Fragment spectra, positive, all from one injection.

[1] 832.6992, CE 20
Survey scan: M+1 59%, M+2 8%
* 102.0180 / 2
* 107.0866 / 2
* 109.0999 / 2
* 130.8774 / 3
* 135.1223 / 4
* 145.0543 / 2
* 147.1167 / 10 [C11H15+]
* 149.1348 / 5
* 161.1363 / 9
* 163.1419 / 2
* 175.1512 / 3
* 189.1652 / 7 [C14H21+]
* 215.1721 / 5
* 217.1951 / 2
* 221.2301 / 2
* 229.1996 / 4
* 239.2452 / 4
* 243.2144 / 2
* 302.2743 / 2
* 317.3008 / 3
* 383.2820 / 4
* 397.3210 / 2
* 397.3790 / 100 [C29H49+]
* 398.3829 / 27
* 399.3935 / 3
* 401.2885 / 4
* 529.4363 / 3
* 712.5055 / 3
Which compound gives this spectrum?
[M+NH4]+ of C51H90O7; probably Sitoindoside I, CCCCCCCCCCCCCCCC(=O)OCC1OC(OC2CCC3(C)C(=CCC4C3CCC3(C)C(C(C)CCC(CC)C(C)C)CCC43)C2)C(O)C(O)C1O or a near isomer. Estimated probability 0.75. Eluted at 370 s.
Chance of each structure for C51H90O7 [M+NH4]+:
  Sitoindoside I, CCCCCCCCCCCCCCCC(=O)OCC1OC(OC2CCC3(C)C(=CCC4C3CCC3(C)C(C(C)CCC(CC)C(C)C)CCC43)C2)C(O)C(O)C1O (0.75)
  CCCCCCCCCCCCCCCC(=O)OCC1OC(O)C(O)C(OC2CCC3(C)C(=CCC4C3CCC3(C)C(C(C)CCC(CC)C(C)C)CCC43)C2)C1O (0.05)
  CCCCCCCCCCCCCCCC(=O)OC1C(OC2CCC3(C)C(=CCC4C3CCC3(C)C(C(C)CCC(CC)C(C)C)CCC43)C2)OC(CO)C(O)C1O (0.04)
  something else (0.16)

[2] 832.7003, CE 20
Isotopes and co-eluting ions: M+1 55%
* 109.1011 / 3
* 119.0827 / 3
* 133.1017 / 3
* 133.1089 / 3
* 135.1131 / 3
* 135.1206 / 6
* 147.1181 / 3
* 148.1190 / 4
* 149.1301 / 4
* 151.0829 / 3
* 151.1498 / 3
* 161.1312 / 13 [C12H17+]
* 175.1461 / 5 [C13H19+]
* 203.1865 / 6
* 215.1865 / 5
* 239.2373 / 7 [C16H31O+]
* 243.2052 / 6
* 247.2393 / 7 [C18H31+]
* 257.2180 / 8
* 275.2769 / 3
* 285.2617 / 4
* 287.2712 / 9 [C21H35+]
* 383.2866 / 3
* 397.3782 / 100
* 397.3932 / 52
* 398.3925 / 55
* 401.2903 / 8 [C22H41O6+]
* 402.2995 / 4
Identity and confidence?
The ion is C51H94NO7+. Estimated probability 1.00. Eluted at 371 s.

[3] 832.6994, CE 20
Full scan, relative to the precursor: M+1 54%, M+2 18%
* 109.1041 / 6
* 123.1142 / 5
* 133.1045 / 3
* 135.1133 / 5
* 135.1239 / 5
* 147.1200 / 9
* 149.1344 / 5
* 161.1240 / 7
* 161.1378 / 10
* 165.1629 / 4 [C12H21+]
* 175.1456 / 4
* 189.1681 / 8
* 203.1858 / 2
* 215.1748 / 3
* 239.2435 / 3
* 247.2375 / 3
* 257.2304 / 3
* 261.2590 / 3
* 276.2683 / 5 [C19H34N+]
* 289.2941 / 15
* 383.2646 / 3
* 397.3817 / 100 [C29H49+]
* 398.3933 / 55
* 399.3851 / 5
* 401.2804 / 4 [C29H37O+]
* 401.3019 / 5 [C26H41O3+]
* 402.2935 / 4
* 415.3994 / 3
Identity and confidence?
[M+NH4]+ of C51H90O7; probably Sitoindoside I, CCCCCCCCCCCCCCCC(=O)OCC1OC(OC2CCC3(C)C(=CCC4C3CCC3(C)C(C(C)CCC(CC)C(C)C)CCC43)C2)C(O)C(O)C1O or a near isomer. Estimated probability 0.74. Eluted at 372 s.
Chance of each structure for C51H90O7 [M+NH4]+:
  Sitoindoside I, CCCCCCCCCCCCCCCC(=O)OCC1OC(OC2CCC3(C)C(=CCC4C3CCC3(C)C(C(C)CCC(CC)C(C)C)CCC43)C2)C(O)C(O)C1O (0.42)
  CCCCCCCCCCCCCCCC(=O)OCC1OC(O)C(O)C(OC2CCC3(C)C(=CCC4C3CCC3(C)C(C(C)CCC(CC)C(C)C)CCC43)C2)C1O (0.04)
  something else (0.54)

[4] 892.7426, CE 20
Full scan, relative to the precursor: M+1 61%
* 105.0695 / 3
* 107.0903 / 3
* 109.1019 / 3
* 119.0815 / 8
* 135.1179 / 8 [C10H15+]
* 137.1334 / 3
* 145.0957 / 8
* 147.1165 / 3
* 147.1274 / 3
* 197.1500 / 6
* 243.2090 / 10 [C18H27+]
* 261.2277 / 17
* 475.3674 / 5
* 486.3668 / 4
* 523.4448 / 3
* 595.4300 / 8 [C38H59O5+]
* 595.4805 / 37
* 596.4191 / 4
* 596.4836 / 15
* 597.4826 / 100 [C39H65O4+]
* 597.5947 / 3
* 598.4818 / 35 [C38H64NO4+]
* 599.4844 / 6
* 599.5184 / 5
* 875.6862 / 5
* 875.7287 / 14
* 876.7124 / 12 [C56H94NO6+]
* 877.7354 / 7
Annotation?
The ion is C57H98NO6+. Likely class: Glycerolipids. This scan alone may not settle the call. Estimated probability 0.97. Eluted at 443 s.

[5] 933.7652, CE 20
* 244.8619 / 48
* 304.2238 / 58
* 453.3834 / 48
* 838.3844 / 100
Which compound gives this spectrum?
The ion is C59H101N2O6+. This ion alone may not settle the call. Eluted at 446 s.

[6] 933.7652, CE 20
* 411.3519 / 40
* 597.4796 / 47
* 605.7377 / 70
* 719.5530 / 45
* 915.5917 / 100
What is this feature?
Ion formula probably C59H101N2O6+. This ion alone may not settle the call. Eluted at 446 s.

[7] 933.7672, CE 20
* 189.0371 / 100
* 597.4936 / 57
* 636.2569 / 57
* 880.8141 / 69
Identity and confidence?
Ion formula probably C59H101N2O6+. This ion alone may not settle the call. Some main peaks are unassigned, so the spectrum may be mixed. Eluted at 447 s.

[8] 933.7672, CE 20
* 117.0789 / 47
* 184.1113 / 100 [C13H14N+]
* 864.8458 / 63
* 875.7372 / 66
Which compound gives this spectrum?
Ion formula probably C59H101N2O6+. This ion alone may not settle the call. Estimated probability 0.86. Eluted at 447 s.

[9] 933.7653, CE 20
* 99.8736 / 100
* 259.2126 / 76
* 277.2370 / 72 [C15H33O4+]
* 597.4764 / 96
* 599.4779 / 72
Which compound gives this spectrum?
Ion formula probably C59H101N2O6+. This ion alone may not settle the call. Estimated probability 0.88. Eluted at 448 s.

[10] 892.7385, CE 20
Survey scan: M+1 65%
* 105.0660 / 12
* 109.1033 / 5
* 121.1011 / 6 [C9H13+]
* 123.1160 / 3
* 175.1491 / 2
* 177.1634 / 2
* 199.1548 / 2
* 211.1000 / 3
* 229.1874 / 8
* 245.2254 / 3
* 261.2277 / 3
* 263.2409 / 3
* 285.2174 / 6
* 317.2476 / 3
* 333.2557 / 2
* 557.2190 / 2
* 595.4775 / 31 [C39H63O4+]
* 596.4811 / 13
* 597.4539 / 24 [C38H61O5+]
* 597.4908 / 100 [C39H65O4+]
* 598.4866 / 42 [C38H64NO4+]
* 599.5228 / 3
* 751.5593 / 3
* 875.7045 / 13 [C57H95O6+]
* 876.6810 / 4
* 876.7311 / 5
* 877.7506 / 2
* 892.7418 / 20 [C57H98NO6+ (precursor)]
Best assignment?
The ion is C57H98NO6+. This scan alone may not settle the call. Estimated probability 0.97. Eluted at 450 s.

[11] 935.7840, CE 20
* 233.0754 / 81 [C8H13N2O6+]
* 467.3765 / 100
* 576.1350 / 38
* 877.7378 / 65
* 900.3571 / 48
Annotation?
Ion formula probably C59H103N2O6+. This ion alone may not settle the call. Estimated probability 0.73. Eluted at 464 s.

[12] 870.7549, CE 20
* 117.0767 / 8
* 127.1066 / 6
* 135.1207 / 5
* 137.1266 / 18
* 249.1504 / 10 [C15H21O3+]
* 261.2216 / 12 [C18H29O+]
* 297.2632 / 9
* 313.2650 / 13
* 319.2656 / 10 [C21H35O2+]
* 556.4995 / 5 [C33H66NO5+]
* 573.4595 / 14
* 573.4892 / 81 [C37H65O4+]
* 574.4882 / 24 [C36H64NO4+]
* 574.5206 / 9 [C37H68NO3+]
* 575.5054 / 100 [C37H67O4+]
* 576.5089 / 36
* 577.5039 / 14
* 577.5375 / 8 [C41H69O+]
* 594.2773 / 9
* 597.4835 / 65 [C39H65O4+]
* 598.4858 / 24
* 598.5106 / 28 [C35H68NO6+]
* 599.5037 / 11 [C39H67O4+]
* 687.6202 / 6
* 853.7182 / 12
* 853.7612 / 10
* 854.7385 / 8
* 870.7539 / 44 [C55H100NO6+ (precursor)]
Annotation?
The ion is C55H100NO6+. Likely class: Glycerolipids. This scan alone may not settle the call. Estimated probability 0.92. Eluted at 474 s.

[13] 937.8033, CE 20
* 389.1837 / 49
* 446.8515 / 100
* 563.4984 / 64
* 599.4893 / 46
* 640.5347 / 62 [C41H70NO4+]
* 810.6559 / 46 [C51H88NO6+]
* 816.5968 / 46
Annotation?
Ion formula probably C59H105N2O6+. This ion alone may not settle the call. Estimated probability 0.79. Eluted at 478 s.

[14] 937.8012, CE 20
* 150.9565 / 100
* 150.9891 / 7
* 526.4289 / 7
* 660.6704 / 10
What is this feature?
The ion is C59H105N2O6+. This ion alone may not settle the call. Some main peaks are unassigned, so the spectrum may be mixed. Eluted at 479 s.

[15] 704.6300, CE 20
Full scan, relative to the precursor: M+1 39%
* 109.1045 / 4
* 118.0656 / 6
* 121.0998 / 6 [C9H13+]
* 135.1202 / 7
* 137.1224 / 5
* 137.1292 / 8
* 149.1393 / 11
* 150.1261 / 12 [C10H16N+]
* 177.1704 / 12
* 193.1906 / 5
* 203.1753 / 7
* 203.1876 / 5
* 205.1990 / 5
* 217.1970 / 4 [C16H25+]
* 231.2016 / 6
* 231.2141 / 21
* 232.2088 / 5
* 232.2217 / 8
* 259.2465 / 21
* 260.2551 / 7
* 271.2461 / 6
* 285.2603 / 5 [C21H33+]
* 403.0702 / 4
* 409.3714 / 100
* 409.3904 / 53
* 410.3662 / 5
* 410.3904 / 20
* 411.4052 / 6
Identity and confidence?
Ion formula probably C48H82NO2+. This scan alone may not settle the call. Estimated probability 0.88. Eluted at 515 s.

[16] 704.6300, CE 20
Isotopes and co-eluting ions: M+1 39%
* 123.1231 / 4
* 136.1166 / 3
* 137.1304 / 14
* 147.1152 / 3
* 149.1271 / 3
* 149.1342 / 7 [C11H17+]
* 175.1629 / 4
* 177.1529 / 4
* 177.1647 / 7 [C13H21+]
* 177.1776 / 4
* 191.1764 / 5
* 191.1839 / 8
* 205.1836 / 3
* 205.2003 / 3
* 217.1935 / 3
* 231.2070 / 33
* 232.2090 / 18
* 245.2236 / 5
* 248.9388 / 3
* 257.2361 / 5
* 259.2408 / 11 [C19H31+]
* 271.2487 / 3
* 367.3255 / 5
* 409.3403 / 3
* 409.3812 / 100 [C30H49+]
* 410.3849 / 31
* 411.3788 / 4
* 411.4016 / 3
What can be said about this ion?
Likely formula C48H78O2 ([M+NH4]+, ion C48H82NO2+). This scan alone may not settle the call. Estimated probability 0.74. Eluted at 516 s.

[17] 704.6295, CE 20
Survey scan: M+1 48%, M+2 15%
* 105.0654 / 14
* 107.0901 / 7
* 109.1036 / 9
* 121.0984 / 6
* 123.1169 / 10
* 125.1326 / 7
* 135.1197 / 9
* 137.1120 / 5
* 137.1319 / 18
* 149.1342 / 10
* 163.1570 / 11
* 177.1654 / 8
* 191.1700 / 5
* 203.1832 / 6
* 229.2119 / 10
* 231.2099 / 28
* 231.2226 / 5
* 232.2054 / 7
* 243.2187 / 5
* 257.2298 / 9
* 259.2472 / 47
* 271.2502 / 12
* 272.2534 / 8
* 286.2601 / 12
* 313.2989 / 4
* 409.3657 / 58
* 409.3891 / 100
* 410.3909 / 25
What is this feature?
Ion formula probably C48H82NO2+. This scan alone may not settle the call. Eluted at 517 s.

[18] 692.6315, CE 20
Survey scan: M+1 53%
* 107.0859 / 2
* 109.1067 / 3
* 111.1175 / 5 [C8H15+]
* 121.1069 / 2
* 123.1179 / 3
* 133.1051 / 2
* 135.1184 / 4
* 137.1337 / 2
* 147.1166 / 16 [C11H15+]
* 149.1330 / 3
* 161.1298 / 9
* 162.1337 / 2
* 179.1678 / 3
* 189.1520 / 11
* 189.1667 / 3
* 191.1751 / 6
* 202.1758 / 2
* 203.1741 / 3
* 203.1850 / 4
* 215.1824 / 3
* 243.2070 / 4
* 257.2323 / 4
* 257.3147 / 3
* 261.2589 / 2
* 315.2960 / 2
* 395.3681 / 2
* 397.3817 / 100 [C29H49+]
* 398.3842 / 24
Annotation?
Likely formula C47H78O2 ([M+NH4]+, ion C47H82NO2+). This scan alone may not settle the call. Estimated probability 0.91. Eluted at 540 s.
Chance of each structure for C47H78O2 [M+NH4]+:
  CCCCCC=CCC=CCC=CCCCCC(=O)OC1CCC2(C)C(=CCC3C2CCC2(C)C(C(C)CCC(CC)C(C)C)CCC32)C1 (0.25)
  something else (0.75)

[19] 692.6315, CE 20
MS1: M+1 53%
* 110.1032 / 3
* 111.1194 / 3
* 121.1003 / 4 [C9H13+]
* 122.1076 / 2
* 123.1224 / 2
* 133.1037 / 4
* 135.1179 / 9 [C10H15+]
* 147.1167 / 11 [C11H15+]
* 149.1305 / 5
* 161.1367 / 6
* 162.1392 / 2
* 175.1434 / 3
* 175.1524 / 6
* 176.1497 / 2
* 187.1539 / 5
* 189.1635 / 3
* 203.1767 / 4
* 217.2053 / 3
* 243.2155 / 3
* 257.2209 / 4
* 261.2505 / 4
* 301.2794 / 4
* 316.2979 / 3
* 397.3251 / 5
* 397.3848 / 100 [C29H49+]
* 398.3828 / 29
* 399.3929 / 5
* 577.5556 / 12
What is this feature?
Likely formula C47H78O2 ([M+NH4]+, ion C47H82NO2+). Likely class: Steroids and steroid derivatives. This scan alone may not settle the call. Estimated probability 0.91. Eluted at 540 s.
Chance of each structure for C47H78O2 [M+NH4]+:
  CCCCCC=CCC=CCC=CCCCCC(=O)OC1CCC2(C)C(=CCC3C2CCC2(C)C(C(C)CCC(CC)C(C)C)CCC32)C1 (0.25)
  something else (0.75)

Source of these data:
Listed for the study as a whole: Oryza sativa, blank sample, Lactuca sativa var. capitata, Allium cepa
MS platform: Waters Xevo G2 Q-Tof
Run details: organism: Arctium lappa; tissue: root
Data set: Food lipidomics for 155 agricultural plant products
